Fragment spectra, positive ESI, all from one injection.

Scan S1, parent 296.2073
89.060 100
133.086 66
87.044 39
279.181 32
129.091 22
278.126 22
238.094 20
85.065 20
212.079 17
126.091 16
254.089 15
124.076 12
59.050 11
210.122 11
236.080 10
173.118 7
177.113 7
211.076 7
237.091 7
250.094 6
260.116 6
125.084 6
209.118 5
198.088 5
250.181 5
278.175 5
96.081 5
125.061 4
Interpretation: Ion C13H30NO6+, likely [M+H]+ of C13H29NO6; structure open. tR 160 s.
Annotated peaks: m/z 59.050 C3H7O+; m/z 85.065 C5H9O+; m/z 87.044 C4H7O2+; m/z 89.060 C4H9O2+; m/z 96.081 C6H10N+; m/z 124.076 C7H10NO+; m/z 125.061 C7H9O2+; m/z 126.091 C7H12NO+; m/z 129.091 C7H13O2+; m/z 133.086 C6H13O3+; m/z 177.113 C8H17O4+; m/z 279.181 C13H27O6+ (NH3 lost)

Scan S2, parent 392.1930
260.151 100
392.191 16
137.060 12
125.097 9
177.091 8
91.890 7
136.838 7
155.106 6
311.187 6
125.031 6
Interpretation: Ion formula probably C18H26N5O5+. tR 168 s.
Annotated peaks: m/z 125.097 C8H13O+; m/z 137.060 C8H9O2+; m/z 155.106 C9H15O2+; m/z 177.091 C11H13O2+; m/z 260.151 C13H18N5O+; m/z 392.191 C18H26N5O5+ precursor

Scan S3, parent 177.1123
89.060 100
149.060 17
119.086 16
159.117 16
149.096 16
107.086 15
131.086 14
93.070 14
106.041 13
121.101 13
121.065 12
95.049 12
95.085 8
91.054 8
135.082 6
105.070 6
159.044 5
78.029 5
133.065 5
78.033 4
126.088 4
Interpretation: The ion is C8H17O4+. tR 169 s.

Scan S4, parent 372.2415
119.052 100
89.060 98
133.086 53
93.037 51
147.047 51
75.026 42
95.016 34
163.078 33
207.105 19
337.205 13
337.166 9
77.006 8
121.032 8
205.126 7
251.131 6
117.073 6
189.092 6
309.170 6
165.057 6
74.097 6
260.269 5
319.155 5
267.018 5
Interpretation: Losses from the precursor: H2O + NH3 to 337.205. Fragments with one fitting formula: 133.086 C6H13O3+, 89.060 C4H9O2+, 74.097 C4H12N+. tR 185 s.

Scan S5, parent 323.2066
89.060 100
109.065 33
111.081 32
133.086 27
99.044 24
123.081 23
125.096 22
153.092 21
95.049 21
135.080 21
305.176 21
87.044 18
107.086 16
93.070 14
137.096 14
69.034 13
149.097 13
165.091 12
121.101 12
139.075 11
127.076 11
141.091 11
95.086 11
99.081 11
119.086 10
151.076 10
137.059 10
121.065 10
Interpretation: Ion formula probably C15H31O7+. This ion alone may not settle the call. tR 186 s.
Annotated peaks: m/z 69.034 C4H5O+; m/z 87.044 C4H7O2+; m/z 89.060 C4H9O2+; m/z 93.070 C7H9+; m/z 95.049 C6H7O+; m/z 95.086 C7H11+; m/z 99.044 C5H7O2+; m/z 99.081 C6H11O+; m/z 107.086 C8H11+; m/z 109.065 C7H9O+; m/z 111.081 C7H11O+; m/z 119.086 C9H11+; m/z 121.065 C8H9O+; m/z 121.101 C9H13+; m/z 123.081 C8H11O+; m/z 125.096 C8H13O+; m/z 127.076 C7H11O2+; m/z 133.086 C6H13O3+; m/z 135.080 C9H11O+; m/z 137.059 C8H9O2+; m/z 137.096 C9H13O+; m/z 139.075 C8H11O2+; m/z 141.091 C8H13O2+; m/z 149.097 C10H13O+; m/z 151.076 C9H11O2+; m/z 153.092 C9H13O2+; m/z 165.091 C10H13O2+

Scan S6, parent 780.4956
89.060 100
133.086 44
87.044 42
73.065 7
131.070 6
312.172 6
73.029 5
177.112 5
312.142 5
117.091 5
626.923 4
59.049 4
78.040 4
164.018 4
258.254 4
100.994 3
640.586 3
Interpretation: Ion C35H74NO17+, likely [M+NH4]+ of C35H70O17; structure open. tR 215 s.
Possible structures for C35H70O17 [M+NH4]+ (probability): C=CCOCCOCCOCCOCCOCCOCCOCCOCCOCCOCCOCCOCCOCCOCCOCCOCCO 30%; other 70%
Annotated peaks: m/z 59.049 C3H7O+; m/z 73.029 C3H5O2+; m/z 73.065 C4H9O+; m/z 87.044 C4H7O2+; m/z 89.060 C4H9O2+; m/z 117.091 C6H13O2+; m/z 131.070 C6H11O3+; m/z 133.086 C6H13O3+; m/z 177.112 C8H17O4+

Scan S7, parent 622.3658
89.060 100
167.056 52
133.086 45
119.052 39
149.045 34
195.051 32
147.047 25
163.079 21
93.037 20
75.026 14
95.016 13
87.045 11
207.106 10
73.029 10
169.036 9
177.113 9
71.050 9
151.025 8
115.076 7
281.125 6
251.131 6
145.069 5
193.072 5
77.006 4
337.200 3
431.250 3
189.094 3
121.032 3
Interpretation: Fragments with one fitting formula: 149.045 C5H9O5+, 133.086 C6H13O3+, 89.060 C4H9O2+, 87.045 C4H7O2+, 73.029 C3H5O2+. tR 243 s.

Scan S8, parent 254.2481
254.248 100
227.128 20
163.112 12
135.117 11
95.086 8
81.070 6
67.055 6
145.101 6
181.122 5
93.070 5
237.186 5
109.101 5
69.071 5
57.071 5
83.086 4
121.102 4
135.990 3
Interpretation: The ion is C16H32NO+. This ion alone may not settle the call. tR 272 s.
Annotated peaks: m/z 57.071 C4H9+; m/z 67.055 C5H7+; m/z 69.071 C5H9+; m/z 81.070 C6H9+; m/z 83.086 C6H11+; m/z 93.070 C7H9+; m/z 95.086 C7H11+; m/z 109.101 C8H13+; m/z 121.102 C9H13+; m/z 135.117 C10H15+; m/z 254.248 C16H32NO+ precursor

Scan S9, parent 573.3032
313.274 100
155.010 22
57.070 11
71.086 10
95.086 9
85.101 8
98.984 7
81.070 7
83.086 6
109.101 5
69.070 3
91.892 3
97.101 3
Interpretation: Probably LPI 16:0, C25H49O12P, as [M+H]+. tR 293 s.
Annotated peaks: m/z 57.070 C4H9+; m/z 71.086 C5H11+; m/z 81.070 C6H9+; m/z 83.086 C6H11+; m/z 85.101 C6H13+; m/z 95.086 C7H11+; m/z 98.984 H4O4P+; m/z 109.101 C8H13+; m/z 155.010 C3H8O5P+; m/z 313.274 C19H37O3+

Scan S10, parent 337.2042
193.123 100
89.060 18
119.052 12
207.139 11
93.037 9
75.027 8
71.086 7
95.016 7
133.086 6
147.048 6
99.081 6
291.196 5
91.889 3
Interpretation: Fragments with one fitting formula: 133.086 C6H13O3+, 99.081 C6H11O+, 89.060 C4H9O2+, 71.086 C5H11+. Formula candidates: C16H33O5S+ (score 0.10, explains 57%). tR 371 s.

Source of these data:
Organism or sample type: Homo sapiens
Mass spectrometer: Q Exactive
Sample: material: skin swab
Project: Pharm vs Control Skin study
